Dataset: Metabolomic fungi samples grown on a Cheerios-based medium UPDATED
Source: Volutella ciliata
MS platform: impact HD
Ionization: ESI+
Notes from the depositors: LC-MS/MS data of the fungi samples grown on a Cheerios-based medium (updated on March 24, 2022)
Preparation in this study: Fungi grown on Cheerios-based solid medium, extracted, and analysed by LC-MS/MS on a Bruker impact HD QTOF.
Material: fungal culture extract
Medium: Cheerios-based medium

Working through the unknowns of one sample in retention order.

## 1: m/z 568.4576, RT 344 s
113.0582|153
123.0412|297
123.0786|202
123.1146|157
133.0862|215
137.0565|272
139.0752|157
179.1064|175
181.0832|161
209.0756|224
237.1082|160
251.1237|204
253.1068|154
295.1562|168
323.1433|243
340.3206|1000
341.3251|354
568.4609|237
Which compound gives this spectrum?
Tentative composition C33H62NO6+.

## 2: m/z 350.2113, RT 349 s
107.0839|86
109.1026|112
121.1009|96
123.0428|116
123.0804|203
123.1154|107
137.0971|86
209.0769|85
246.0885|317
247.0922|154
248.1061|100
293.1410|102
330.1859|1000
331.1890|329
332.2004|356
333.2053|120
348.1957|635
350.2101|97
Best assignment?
Neutral losses: H2O to 332.2004. Fragments with one fitting formula: 121.1009 C9H13+.

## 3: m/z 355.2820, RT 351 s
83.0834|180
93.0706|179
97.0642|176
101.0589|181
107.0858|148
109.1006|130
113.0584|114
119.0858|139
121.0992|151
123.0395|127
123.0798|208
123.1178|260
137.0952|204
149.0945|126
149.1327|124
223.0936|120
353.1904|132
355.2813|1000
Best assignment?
Tentative composition C21H39O4+. This scan alone may not settle the call.

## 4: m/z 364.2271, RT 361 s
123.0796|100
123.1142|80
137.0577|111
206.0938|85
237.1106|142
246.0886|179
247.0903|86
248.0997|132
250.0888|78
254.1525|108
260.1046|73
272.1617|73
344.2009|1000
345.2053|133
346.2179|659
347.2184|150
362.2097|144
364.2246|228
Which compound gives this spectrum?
Tentative composition C24H30NO2+. This scan alone may not settle the call.

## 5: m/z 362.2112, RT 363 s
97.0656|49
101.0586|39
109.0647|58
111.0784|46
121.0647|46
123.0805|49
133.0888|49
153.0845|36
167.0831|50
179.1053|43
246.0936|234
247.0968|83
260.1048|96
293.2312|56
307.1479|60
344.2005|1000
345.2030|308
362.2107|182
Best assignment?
Neutral losses: H2O to 344.2005. Tentative composition C24H28NO2+.

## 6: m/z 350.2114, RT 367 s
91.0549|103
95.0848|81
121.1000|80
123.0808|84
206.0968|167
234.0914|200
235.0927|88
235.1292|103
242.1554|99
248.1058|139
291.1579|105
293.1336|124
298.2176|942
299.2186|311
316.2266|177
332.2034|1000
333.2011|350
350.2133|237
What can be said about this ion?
Fragments with one fitting formula: 121.1000 C9H13+, 95.0848 C7H11+.

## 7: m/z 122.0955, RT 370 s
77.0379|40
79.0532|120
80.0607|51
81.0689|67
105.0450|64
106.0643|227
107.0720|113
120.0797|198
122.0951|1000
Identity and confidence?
Neutral losses: C2H7N to 77.0379. Likely formula C8H11N ([M+H]+, ion C8H12N+).
Structure candidates for C8H11N [M+H]+, most likely first: 21% 2,4,6-Trimethylpyridine, Cc1cc(C)nc(C)c1 | 4% 3,5-Xylidine, Cc1cc(C)cc(N)c1 | 3% 2,3-Xylidine, Cc1cccc(N)c1C | 3% 2,4-Dimethylaniline, Cc1ccc(N)c(C)c1 | 69% something else

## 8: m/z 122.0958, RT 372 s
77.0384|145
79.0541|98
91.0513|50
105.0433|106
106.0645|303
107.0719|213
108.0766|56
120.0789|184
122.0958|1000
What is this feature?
Neutral losses: C2H7N to 77.0384. Likely formula C8H11N ([M+H]+, ion C8H12N+).
Structure candidates for C8H11N [M+H]+, most likely first: 21% 2,4,6-Trimethylpyridine, Cc1cc(C)nc(C)c1 | 4% 3,5-Xylidine, Cc1cc(C)cc(N)c1 | 3% 2,3-Xylidine, Cc1cccc(N)c1C | 3% 2,4-Dimethylaniline, Cc1ccc(N)c(C)c1 | 69% something else

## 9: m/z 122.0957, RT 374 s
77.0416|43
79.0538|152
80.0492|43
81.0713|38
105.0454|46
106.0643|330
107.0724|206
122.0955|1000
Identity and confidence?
Neutral losses: C3H6 to 80.0492. Likely formula C8H11N ([M+H]+, ion C8H12N+).
Structure candidates for C8H11N [M+H]+, most likely first: 21% 2,4,6-Trimethylpyridine, Cc1cc(C)nc(C)c1 | 4% 3,5-Xylidine, Cc1cc(C)cc(N)c1 | 3% 2,3-Xylidine, Cc1cccc(N)c1C | 3% 2,4-Dimethylaniline, Cc1ccc(N)c(C)c1 | 69% something else

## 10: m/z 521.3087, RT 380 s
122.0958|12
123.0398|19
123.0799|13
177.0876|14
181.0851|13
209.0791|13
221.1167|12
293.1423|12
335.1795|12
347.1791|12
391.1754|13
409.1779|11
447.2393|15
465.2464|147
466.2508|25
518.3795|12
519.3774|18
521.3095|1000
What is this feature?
Neutral losses: C4H8 to 465.2464. Likely formula C27H46O8 ([M+Na]+, ion C27H46NaO8+). This scan alone may not settle the call.

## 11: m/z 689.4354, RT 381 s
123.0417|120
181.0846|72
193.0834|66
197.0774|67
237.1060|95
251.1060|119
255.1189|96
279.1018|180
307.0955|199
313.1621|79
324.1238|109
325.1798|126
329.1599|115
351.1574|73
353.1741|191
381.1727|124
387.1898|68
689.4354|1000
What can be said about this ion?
Not annotated.

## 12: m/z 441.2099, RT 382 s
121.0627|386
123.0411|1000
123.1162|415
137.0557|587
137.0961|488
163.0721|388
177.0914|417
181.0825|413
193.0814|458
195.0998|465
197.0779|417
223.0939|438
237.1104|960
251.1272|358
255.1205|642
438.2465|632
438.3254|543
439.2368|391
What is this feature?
Likely formula C20H34O9 ([M+Na]+, ion C20H34NaO9+). This scan alone may not settle the call.

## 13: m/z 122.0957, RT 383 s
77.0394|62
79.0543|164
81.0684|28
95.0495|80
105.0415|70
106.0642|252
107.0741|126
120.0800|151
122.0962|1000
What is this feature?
Fragments with one fitting formula: 120.0800 C8H10N+, 106.0642 C7H8N+, 79.0543 C6H7+. Commonly read as 120.0800 (phenylalanine immonium), though other structures fit. Ranked ion formulas (unconfirmed): C8H12N+, score 0.48. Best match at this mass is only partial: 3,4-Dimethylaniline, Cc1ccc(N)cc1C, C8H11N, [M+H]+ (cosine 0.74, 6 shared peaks).

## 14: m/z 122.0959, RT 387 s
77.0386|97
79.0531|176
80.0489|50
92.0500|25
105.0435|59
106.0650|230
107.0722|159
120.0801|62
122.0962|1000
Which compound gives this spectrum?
Neutral losses: C3H6 to 80.0489, C2H7N to 77.0386. Likely formula C8H11N ([M+H]+, ion C8H12N+).
Structure candidates for C8H11N [M+H]+, most likely first: 21% 2,4,6-Trimethylpyridine, Cc1cc(C)nc(C)c1 | 4% 3,5-Xylidine, Cc1cc(C)cc(N)c1 | 3% 2,3-Xylidine, Cc1cccc(N)c1C | 3% 2,4-Dimethylaniline, Cc1ccc(N)c(C)c1 | 69% something else

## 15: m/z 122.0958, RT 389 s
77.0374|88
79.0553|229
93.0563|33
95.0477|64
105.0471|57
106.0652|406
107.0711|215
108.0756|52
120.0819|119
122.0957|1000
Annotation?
Neutral losses: C2H7N to 77.0374. Tentative composition C8H12N+. This scan alone may not settle the call.
